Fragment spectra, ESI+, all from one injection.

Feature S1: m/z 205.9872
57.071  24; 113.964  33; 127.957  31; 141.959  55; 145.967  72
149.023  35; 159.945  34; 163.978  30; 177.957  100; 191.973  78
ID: Reads as inorganic or metal-containing ion. RT = 16.3 min Collision energy 30.

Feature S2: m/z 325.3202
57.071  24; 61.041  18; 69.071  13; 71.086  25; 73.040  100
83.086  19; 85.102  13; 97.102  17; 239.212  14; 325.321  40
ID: Formula candidates: C20H41N2O+ (52% of fragment height). The first would be C20H40N2O as [M+H]+. Under C20H41N2O+: fragments: 239.212 C14H27N2O+, 97.102 C7H13+, 85.102 C6H13+, 83.086 C6H11+, 73.040 C2H5N2O+, 71.086 C5H11+, 69.071 C5H9+, 57.071 C4H9+. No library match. RT = 16.4 min Collision energy 30.

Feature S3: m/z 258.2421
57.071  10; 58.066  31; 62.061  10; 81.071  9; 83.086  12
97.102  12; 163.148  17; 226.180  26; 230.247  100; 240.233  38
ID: Ion formula C15H32NO2+; adduct and structure open. RT = 16.4 min Collision energy 30.

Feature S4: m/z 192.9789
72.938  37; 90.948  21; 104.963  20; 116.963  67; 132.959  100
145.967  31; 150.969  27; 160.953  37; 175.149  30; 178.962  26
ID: Reads as inorganic or metal-containing ion. RT = 16.4 min Collision energy 30.

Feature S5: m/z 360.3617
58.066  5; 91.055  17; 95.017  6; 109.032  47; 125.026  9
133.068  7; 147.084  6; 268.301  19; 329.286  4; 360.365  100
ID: Ion formula C25H46N+; adduct and structure open. RT = 16.5 min Collision energy 30.

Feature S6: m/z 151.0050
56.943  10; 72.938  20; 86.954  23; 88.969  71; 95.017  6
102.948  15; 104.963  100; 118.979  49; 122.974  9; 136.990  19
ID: Reads as inorganic or metal-containing ion. RT = 16.5 min Collision energy 30.

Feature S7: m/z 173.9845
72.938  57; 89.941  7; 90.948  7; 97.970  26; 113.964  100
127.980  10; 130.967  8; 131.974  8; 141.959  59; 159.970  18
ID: Reads as inorganic or metal-containing ion. RT = 16.5 min Collision energy 30.

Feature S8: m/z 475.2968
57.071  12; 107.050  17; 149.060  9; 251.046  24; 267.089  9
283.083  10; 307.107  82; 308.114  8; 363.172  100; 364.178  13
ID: Ion formula probably C28H44O4P+. The call may need more than this one scan. RT = 16.5 min Collision energy 30.

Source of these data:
Species: Homo sapiens
Mass spectrometer: Agilent 6545 QTOF
Sample: material: breast cancer cells; genotype: control (empty vector); extract: 80% methanol; strain: MDA-MB-231; chromatography: Reversed phase; Agilent InfityLab Poroshell 120 SB-C18 (100 x 2.1mm, 2.7um)
Title: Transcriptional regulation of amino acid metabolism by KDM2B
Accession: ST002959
